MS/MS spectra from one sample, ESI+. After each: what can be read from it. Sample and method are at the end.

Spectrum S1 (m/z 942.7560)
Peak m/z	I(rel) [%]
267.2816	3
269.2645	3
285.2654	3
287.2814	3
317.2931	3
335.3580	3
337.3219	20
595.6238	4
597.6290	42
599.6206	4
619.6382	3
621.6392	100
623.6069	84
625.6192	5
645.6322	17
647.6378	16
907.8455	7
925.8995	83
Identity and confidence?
Best ion formula, uncertain: C61H100NO6+. Retention time: 26.1 min.

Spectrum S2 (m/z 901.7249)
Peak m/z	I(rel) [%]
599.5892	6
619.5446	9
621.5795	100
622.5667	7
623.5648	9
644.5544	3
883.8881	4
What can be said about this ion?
Best ion formula, uncertain: C57H98NaO6+. Retention time: 26.9 min.

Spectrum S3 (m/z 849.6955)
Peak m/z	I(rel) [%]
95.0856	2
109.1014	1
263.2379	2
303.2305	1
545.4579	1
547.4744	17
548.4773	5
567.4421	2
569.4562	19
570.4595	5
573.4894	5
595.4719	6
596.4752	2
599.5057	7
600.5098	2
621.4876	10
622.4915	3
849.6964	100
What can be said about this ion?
Best ion formula, uncertain: C53H94NaO6+. Retention time: 26.8 min.

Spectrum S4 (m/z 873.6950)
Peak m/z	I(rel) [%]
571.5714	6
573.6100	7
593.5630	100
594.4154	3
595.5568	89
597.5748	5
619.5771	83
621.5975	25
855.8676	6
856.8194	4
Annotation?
Ion formula C55H94NaO6+; adduct and structure open. A better scan would help confirm this. Retention time: 26.4 min.

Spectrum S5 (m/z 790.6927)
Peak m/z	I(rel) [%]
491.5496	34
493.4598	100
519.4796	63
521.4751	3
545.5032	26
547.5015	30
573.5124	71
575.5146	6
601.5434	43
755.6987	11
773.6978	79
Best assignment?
Peaks explained: 601.5434 C36H73O6+, 519.4796 C34H63O3+. Best ion formula, uncertain: C49H92NO6+. Retention time: 26.1 min.

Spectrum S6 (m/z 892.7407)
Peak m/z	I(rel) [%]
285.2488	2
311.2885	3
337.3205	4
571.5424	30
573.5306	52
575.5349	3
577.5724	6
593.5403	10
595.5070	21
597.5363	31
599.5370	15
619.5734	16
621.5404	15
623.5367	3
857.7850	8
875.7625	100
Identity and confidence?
Best ion formula, uncertain: C57H98NO6+. A better scan would help confirm this. Retention time: 26.2 min.

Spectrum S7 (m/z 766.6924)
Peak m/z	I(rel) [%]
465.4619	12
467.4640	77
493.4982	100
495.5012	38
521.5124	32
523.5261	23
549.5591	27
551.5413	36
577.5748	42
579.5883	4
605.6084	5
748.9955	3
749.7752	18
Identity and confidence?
Ion formula C47H92NO6+; adduct and structure open. A better scan would help confirm this. Retention time: 26.7 min.

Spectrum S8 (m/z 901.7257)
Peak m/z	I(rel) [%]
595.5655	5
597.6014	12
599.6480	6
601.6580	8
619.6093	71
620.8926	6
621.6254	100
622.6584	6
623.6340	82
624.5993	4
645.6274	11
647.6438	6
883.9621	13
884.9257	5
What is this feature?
Ion formula C57H98NaO6+; adduct and structure open. A better scan would help confirm this. Retention time: 27.0 min.

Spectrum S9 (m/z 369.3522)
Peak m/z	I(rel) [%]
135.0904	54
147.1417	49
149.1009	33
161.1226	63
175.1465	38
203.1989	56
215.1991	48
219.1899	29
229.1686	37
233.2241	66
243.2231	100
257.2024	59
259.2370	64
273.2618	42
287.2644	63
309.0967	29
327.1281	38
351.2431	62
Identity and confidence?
Ion formula C27H45+; adduct and structure open. A better scan would help confirm this. Some main peaks are unassigned, so the spectrum may be mixed. Retention time: 26.1 min.

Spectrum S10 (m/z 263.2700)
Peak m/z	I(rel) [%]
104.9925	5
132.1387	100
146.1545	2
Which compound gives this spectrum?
Best ion formula, uncertain: C14H35N2O2+. Estimated probability 0.74. Retention time: 25.8 min.

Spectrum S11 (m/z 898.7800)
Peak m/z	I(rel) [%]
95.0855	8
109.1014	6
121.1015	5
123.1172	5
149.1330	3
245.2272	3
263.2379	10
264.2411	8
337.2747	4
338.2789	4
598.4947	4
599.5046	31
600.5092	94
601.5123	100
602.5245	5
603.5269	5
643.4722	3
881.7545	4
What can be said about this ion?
Ion formula C57H102NO6+; adduct and structure open. The selected precursor is its M+2 isotope peak. Retention time: 26.8 min.

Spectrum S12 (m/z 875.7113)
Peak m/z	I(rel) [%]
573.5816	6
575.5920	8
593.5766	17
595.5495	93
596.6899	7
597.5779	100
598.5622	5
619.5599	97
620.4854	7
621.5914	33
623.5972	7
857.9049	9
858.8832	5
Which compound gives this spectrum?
Ion formula C55H96NaO6+; adduct and structure open. A better scan would help confirm this. Retention time: 26.9 min.

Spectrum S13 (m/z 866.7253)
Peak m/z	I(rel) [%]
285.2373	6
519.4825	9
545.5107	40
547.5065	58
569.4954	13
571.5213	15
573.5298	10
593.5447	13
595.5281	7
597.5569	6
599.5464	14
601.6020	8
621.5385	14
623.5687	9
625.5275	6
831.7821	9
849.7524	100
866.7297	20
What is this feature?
Peaks explained: 569.4954 C38H65O3+, 545.5107 C40H65+. Best ion formula, uncertain: C55H96NO6+. Retention time: 26.2 min.

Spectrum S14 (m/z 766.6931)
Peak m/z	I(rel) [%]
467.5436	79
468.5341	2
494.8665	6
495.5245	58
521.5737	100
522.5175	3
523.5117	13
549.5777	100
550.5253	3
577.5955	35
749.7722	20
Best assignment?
Best ion formula, uncertain: C47H92NO6+. A better scan would help confirm this. Retention time: 26.6 min.

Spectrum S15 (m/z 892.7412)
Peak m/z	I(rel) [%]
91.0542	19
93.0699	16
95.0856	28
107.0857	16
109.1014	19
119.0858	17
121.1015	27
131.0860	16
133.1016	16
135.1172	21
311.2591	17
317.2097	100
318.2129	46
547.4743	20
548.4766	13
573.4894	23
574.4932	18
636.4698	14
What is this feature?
Ion formula C57H98NO6+; adduct and structure open. Likely class: Glycerolipids. Estimated probability 0.91. Retention time: 26.3 min.

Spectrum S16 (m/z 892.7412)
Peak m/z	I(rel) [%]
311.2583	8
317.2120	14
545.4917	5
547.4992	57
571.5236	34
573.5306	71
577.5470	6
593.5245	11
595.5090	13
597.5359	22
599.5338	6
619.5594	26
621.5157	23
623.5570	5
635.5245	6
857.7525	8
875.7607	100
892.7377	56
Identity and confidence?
Peaks explained: 595.5090 C40H67O3+, 571.5236 C42H67+, 317.2120 C20H29O3+. Best ion formula, uncertain: C57H98NO6+. Likely class: Glycerolipids. Estimated probability 0.79. Retention time: 26.3 min.

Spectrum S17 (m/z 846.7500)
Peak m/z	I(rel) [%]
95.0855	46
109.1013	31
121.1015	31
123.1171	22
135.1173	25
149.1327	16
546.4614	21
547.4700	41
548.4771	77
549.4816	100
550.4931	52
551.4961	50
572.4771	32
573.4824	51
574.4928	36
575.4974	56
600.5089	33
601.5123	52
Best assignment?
Best ion formula, uncertain: C53H98NO6+. The selected precursor is its M+2 isotope peak. Retention time: 26.9 min.

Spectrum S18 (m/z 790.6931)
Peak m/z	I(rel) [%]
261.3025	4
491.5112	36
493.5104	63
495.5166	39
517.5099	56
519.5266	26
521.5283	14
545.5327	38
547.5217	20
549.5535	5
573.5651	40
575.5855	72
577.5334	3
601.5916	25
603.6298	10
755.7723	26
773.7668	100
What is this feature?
Best ion formula, uncertain: C49H92NO6+. Retention time: 26.2 min.

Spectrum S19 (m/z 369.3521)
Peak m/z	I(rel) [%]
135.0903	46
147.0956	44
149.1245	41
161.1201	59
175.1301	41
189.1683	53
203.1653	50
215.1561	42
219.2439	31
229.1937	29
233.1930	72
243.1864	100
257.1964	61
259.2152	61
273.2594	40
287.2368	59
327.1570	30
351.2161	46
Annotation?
Best ion formula, uncertain: C27H45+. A better scan would help confirm this. Retention time: 25.9 min.

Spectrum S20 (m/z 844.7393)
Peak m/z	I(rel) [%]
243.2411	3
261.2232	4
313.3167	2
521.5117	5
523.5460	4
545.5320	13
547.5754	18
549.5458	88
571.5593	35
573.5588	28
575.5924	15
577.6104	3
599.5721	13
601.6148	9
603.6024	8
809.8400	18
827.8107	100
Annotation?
Best ion formula, uncertain: C53H98NO6+. Retention time: 27.0 min.

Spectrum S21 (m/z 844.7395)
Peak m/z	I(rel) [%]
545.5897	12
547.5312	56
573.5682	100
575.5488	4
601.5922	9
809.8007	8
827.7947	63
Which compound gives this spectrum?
Ion formula C53H98NO6+; adduct and structure open. A better scan would help confirm this. Retention time: 26.7 min.

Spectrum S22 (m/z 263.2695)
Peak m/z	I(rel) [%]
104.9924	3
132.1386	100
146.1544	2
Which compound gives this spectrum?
Best ion formula, uncertain: C14H35N2O2+. Estimated probability 0.74. Retention time: 26.0 min.

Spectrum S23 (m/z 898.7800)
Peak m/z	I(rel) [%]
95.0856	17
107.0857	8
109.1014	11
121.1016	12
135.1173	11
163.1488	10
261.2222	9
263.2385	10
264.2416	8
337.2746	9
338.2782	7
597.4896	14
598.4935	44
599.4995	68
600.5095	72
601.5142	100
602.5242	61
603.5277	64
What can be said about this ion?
Ion formula C57H102NO6+; adduct and structure open. The selected precursor is its M+2 isotope peak. Retention time: 27.0 min.

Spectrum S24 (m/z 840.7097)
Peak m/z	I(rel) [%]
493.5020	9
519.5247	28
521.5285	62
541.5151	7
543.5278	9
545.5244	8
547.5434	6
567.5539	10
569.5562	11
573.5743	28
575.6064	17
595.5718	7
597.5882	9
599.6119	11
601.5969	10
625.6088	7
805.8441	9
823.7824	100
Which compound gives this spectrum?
Best ion formula, uncertain: C53H94NO6+. Retention time: 26.1 min.

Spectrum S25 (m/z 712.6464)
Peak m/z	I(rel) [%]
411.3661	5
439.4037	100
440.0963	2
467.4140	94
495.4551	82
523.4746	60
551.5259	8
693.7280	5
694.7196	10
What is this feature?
Ion formula C43H86NO6+; adduct and structure open. A better scan would help confirm this. Retention time: 25.9 min.

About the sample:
Acquired on: LTQ Velos ETD
Run type: pooled QC
Method: LC-MS/MS lipidomics positive mode
Study: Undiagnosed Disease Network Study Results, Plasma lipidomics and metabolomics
